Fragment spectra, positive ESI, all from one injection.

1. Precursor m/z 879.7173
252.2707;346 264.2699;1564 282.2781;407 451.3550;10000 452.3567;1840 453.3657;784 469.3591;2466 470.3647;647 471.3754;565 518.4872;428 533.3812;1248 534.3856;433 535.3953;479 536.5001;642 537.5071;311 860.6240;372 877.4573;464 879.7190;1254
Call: Tentative composition C58H96NaO4+. Estimated probability 0.51. Retention time: 8.5 min.
Peak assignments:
- 451.3550 = C31H47O2+
- 453.3657 = C29H50NaO2+
- 471.3754 = C29H52NaO3+
- 879.7190 = precursor

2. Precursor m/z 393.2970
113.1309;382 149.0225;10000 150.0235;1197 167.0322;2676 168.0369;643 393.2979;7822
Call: C22H42NaO4+; most likely C22H42O4 as [M+Na]+. No structure assigned. Retention time: 8.3 min.

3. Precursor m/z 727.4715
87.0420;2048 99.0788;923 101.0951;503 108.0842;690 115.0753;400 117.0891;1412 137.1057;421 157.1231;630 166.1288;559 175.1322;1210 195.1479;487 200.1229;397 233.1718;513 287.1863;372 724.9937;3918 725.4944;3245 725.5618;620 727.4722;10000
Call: Small ions: 137.1057 C8H13N2+, 115.0753 C6H11O2+. Formula: undetermined. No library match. Retention time: 8.6 min.

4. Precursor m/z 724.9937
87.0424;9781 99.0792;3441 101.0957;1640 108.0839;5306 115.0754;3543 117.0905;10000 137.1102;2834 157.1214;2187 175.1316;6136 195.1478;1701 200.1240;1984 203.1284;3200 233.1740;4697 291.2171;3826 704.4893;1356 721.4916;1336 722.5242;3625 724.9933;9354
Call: Small ions: 117.0905 C6H13O2+, 115.0754 C6H11O2+, 101.0957 C6H13O+. Formula: undetermined. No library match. Retention time: 8.6 min.

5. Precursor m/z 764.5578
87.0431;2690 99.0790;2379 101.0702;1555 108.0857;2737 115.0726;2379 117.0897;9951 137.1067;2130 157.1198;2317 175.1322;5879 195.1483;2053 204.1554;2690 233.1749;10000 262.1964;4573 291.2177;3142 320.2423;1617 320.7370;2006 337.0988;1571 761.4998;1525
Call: A weak lead: PC O-36:6, C44H78NO7P, [M+H]+. This scan alone may not settle the call. Estimated probability 0.69. Retention time: 8.6 min.
Peak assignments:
- 87.0431 = C4H7O2+
- 99.0790 = C6H11O+
- 117.0897 = C6H13O2+
- 175.1322 = C9H19O3+
- 233.1749 = C15H23NO+•
- 291.2177 = C18H29NO2+•

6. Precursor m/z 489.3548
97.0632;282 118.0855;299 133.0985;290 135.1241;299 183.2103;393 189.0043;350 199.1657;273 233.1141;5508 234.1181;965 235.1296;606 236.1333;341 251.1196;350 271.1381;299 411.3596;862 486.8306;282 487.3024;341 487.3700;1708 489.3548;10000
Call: Tentative composition C30H49O5+. This scan alone may not settle the call. Retention time: 8.3 min.

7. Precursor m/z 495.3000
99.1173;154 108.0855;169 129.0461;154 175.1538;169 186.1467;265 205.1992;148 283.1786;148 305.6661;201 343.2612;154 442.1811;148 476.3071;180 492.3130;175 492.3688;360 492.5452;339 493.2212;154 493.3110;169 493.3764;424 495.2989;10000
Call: The ion is C29H45NaO3P+. This ion alone may not settle the call. Retention time: 8.4 min.

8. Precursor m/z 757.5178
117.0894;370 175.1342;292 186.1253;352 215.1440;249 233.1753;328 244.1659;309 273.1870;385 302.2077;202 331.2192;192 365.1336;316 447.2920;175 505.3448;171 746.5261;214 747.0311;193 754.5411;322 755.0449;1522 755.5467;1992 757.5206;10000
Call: Tentative composition C41H75NO9P+. What was isolated is the M+1 isotope of that ion. Retention time: 8.4 min.

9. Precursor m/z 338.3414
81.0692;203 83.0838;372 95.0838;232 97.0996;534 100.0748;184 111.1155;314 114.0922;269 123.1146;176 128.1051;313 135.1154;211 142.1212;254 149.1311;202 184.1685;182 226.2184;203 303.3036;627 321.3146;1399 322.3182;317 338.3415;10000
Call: A weak lead: FA 22:1 amide, C22H43NO, [M+H]+. Estimated probability 0.51. Retention time: 8.3 min.
Peak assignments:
- 81.0692 = C6H9+
- 100.0748 = C5H10NO+
- 111.1155 = C8H15+
- 135.1154 = C10H15+
- 142.1212 = C8H16NO+
- 149.1311 = C11H17+
- 184.1685 = C11H22NO+
- 303.3036 = C22H39+ loss of H2O + NH3
- 321.3146 = C22H41O+ loss of NH3
- 338.3415 = precursor

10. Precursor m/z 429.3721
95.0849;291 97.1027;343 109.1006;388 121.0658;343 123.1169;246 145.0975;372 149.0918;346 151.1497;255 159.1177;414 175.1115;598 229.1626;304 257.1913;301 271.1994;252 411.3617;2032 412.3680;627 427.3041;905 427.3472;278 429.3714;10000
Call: The ion is C29H49O2+. Retention time: 8.5 min.

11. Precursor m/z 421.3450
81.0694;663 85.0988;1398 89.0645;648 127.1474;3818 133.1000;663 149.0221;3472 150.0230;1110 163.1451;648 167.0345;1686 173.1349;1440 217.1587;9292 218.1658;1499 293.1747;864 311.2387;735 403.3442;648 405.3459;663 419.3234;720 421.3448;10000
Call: Tentative composition C30H45O+. This scan alone may not settle the call. Estimated probability 0.83. Retention time: 8.7 min.
Peak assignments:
- 81.0694 = C6H9+
- 127.1474 = C9H19+
- 133.1000 = C10H13+
- 217.1587 = C15H21O+
- 218.1658 = C15H22O+•
- 421.3448 = precursor

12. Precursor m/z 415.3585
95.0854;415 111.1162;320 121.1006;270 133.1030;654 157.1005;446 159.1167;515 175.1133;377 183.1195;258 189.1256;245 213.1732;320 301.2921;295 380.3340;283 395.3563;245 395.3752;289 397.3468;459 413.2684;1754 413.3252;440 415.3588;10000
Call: Neutral losses: H2O to 397.3468. Small ions: 159.1167 C12H15+, 157.1005 C12H13+, 121.1006 C9H13+, 111.1162 C8H15+, 95.0854 C7H11+. Formula: undetermined. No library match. Retention time: 8.3 min.

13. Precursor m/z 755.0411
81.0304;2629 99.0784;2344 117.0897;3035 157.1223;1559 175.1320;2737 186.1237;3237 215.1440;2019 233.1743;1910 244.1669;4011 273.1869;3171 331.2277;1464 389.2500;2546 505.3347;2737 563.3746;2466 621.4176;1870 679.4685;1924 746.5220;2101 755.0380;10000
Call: Small ions: 157.1223 C9H17O2+. Formula: undetermined. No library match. Retention time: 8.4 min.

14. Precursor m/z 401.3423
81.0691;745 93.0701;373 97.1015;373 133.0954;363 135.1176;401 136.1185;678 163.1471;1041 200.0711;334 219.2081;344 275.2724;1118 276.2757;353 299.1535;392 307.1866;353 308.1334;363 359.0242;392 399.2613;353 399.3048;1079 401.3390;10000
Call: The ion is C27H45O2+. Retention time: 8.5 min.

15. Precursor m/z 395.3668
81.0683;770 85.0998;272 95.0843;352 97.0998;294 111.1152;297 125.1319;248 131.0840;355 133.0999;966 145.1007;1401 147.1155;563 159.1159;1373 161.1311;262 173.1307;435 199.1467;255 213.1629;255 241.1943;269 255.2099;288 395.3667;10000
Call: Tentative composition C29H47+. Class: Steroids and steroid derivatives. Estimated probability 0.88. Retention time: 8.4 min.
Possible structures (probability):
- Ikshusterol, CCC(CCC(C)C1CCC2C3C(O)C=C4CC(O)CCC4(C)C3CCC12C)C(C)C as [M+H-2H2O]+, p=0.19
- Stigmast-4-ene-3,6-diol, CCC(CCC(C)C1CCC2C3CC(O)C4=CC(O)CCC4(C)C3CCC12C)C(C)C as [M+H-2H2O]+, p=0.04
- CCC(CCC(C)C1CCC2C3C=CC4=CC=CCC4(C)C3CCC12C)C(C)C as [M+H]+, p=0.04
- something else, p=0.73
Peak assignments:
- 85.0998 = C6H13+
- 95.0843 = C7H11+
- 97.0998 = C7H13+
- 111.1152 = C8H15+
- 125.1319 = C9H17+
- 131.0840 = C10H11+
- 133.0999 = C10H13+
- 145.1007 = C11H13+
- 147.1155 = C11H15+
- 159.1159 = C12H15+
- 161.1311 = C12H17+
- 173.1307 = C13H17+
- 199.1467 = C15H19+
- 213.1629 = C16H21+
- 241.1943 = C18H25+
- 255.2099 = C19H27+
- 395.3667 = precursor

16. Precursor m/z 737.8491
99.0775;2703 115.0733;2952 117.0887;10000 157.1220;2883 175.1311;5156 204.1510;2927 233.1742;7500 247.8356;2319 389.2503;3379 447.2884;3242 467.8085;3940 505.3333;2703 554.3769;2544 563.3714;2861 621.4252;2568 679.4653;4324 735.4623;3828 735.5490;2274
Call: Small ions: 157.1220 C9H17O2+. Formula: undetermined. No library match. Retention time: 8.5 min.

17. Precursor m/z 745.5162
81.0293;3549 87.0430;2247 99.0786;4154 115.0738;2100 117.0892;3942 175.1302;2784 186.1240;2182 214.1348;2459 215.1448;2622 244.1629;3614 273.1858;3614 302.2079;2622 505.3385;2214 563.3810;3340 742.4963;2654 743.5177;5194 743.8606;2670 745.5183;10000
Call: Small ions: 87.0430 C4H7O2+. Formula: undetermined. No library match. Retention time: 8.5 min.

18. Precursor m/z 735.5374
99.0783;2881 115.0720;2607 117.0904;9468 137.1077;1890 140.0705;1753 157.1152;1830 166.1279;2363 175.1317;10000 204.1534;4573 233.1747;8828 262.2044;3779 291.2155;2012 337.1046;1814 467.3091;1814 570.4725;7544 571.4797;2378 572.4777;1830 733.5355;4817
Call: Small ions: 140.0705 C7H10NO2+. Formula: undetermined. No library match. Retention time: 8.4 min.

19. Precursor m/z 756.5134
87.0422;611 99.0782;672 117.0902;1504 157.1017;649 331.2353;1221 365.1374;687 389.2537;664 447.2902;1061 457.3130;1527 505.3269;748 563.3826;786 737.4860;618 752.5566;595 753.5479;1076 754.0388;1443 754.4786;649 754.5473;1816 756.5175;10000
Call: Tentative composition C41H75NO9P+. This scan alone may not settle the call. Retention time: 8.5 min.

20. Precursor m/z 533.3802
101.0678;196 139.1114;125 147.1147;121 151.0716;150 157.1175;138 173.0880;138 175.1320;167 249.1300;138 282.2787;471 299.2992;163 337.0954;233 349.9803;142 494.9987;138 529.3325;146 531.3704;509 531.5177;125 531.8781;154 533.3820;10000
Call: Small ions: 139.1114 C9H15O+. Formula: undetermined. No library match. Retention time: 8.6 min.

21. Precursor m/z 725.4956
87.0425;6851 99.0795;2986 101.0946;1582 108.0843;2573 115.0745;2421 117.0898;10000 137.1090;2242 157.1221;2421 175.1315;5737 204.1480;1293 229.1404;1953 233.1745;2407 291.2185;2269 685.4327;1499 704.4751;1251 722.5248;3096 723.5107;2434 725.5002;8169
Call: Small ions: 157.1221 C9H17O2+. Formula: undetermined. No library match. Retention time: 8.6 min.

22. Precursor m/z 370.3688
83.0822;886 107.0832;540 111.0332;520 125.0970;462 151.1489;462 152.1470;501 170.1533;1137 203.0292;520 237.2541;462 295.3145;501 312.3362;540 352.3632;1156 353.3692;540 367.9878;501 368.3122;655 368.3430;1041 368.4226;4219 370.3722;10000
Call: Small ions: 170.1533 C10H20NO+. Formula: undetermined. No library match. Retention time: 8.7 min.

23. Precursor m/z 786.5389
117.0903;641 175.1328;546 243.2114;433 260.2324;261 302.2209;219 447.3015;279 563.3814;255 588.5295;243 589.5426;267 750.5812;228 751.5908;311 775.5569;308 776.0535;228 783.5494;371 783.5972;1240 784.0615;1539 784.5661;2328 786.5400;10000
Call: Tentative composition C46H77NO7P+. This scan alone may not settle the call. Retention time: 8.5 min.

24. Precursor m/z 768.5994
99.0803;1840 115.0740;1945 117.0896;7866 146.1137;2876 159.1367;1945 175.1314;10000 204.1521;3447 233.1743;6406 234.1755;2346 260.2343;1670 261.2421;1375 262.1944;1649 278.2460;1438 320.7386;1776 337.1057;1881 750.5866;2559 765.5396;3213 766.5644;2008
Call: A weak lead: HexCer 38:3;O3, C44H81NO9, [M+H]+. This scan alone may not settle the call. Estimated probability 0.72. Retention time: 8.6 min.
Peak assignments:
- 99.0803 = C6H11O+
- 115.0740 = C6H11O2+
- 117.0896 = C6H13O2+
- 159.1367 = C9H19O2+
- 175.1314 = C9H19O3+
- 233.1743 = C12H25O4+
- 260.2343 = C18H30N+
- 261.2421 = C15H33O3+
- 278.2460 = C18H32NO+
- 750.5866 = C44H80NO8+ loss of H2O

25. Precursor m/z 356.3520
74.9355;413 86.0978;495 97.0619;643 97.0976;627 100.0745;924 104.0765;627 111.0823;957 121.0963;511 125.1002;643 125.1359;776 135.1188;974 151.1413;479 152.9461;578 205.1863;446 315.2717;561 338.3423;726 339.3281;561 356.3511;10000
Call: Tentative composition C22H46NO2+. Retention time: 8.4 min.

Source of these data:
Species: Homo sapiens
Mass spectrometer: maXis
Preparation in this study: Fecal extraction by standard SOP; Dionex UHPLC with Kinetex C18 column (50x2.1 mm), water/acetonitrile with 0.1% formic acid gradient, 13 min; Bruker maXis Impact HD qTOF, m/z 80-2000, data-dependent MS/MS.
Material: feces
Dataset: Danone fermentation study
Tags: fecal, fermentation, fermented foods
Repository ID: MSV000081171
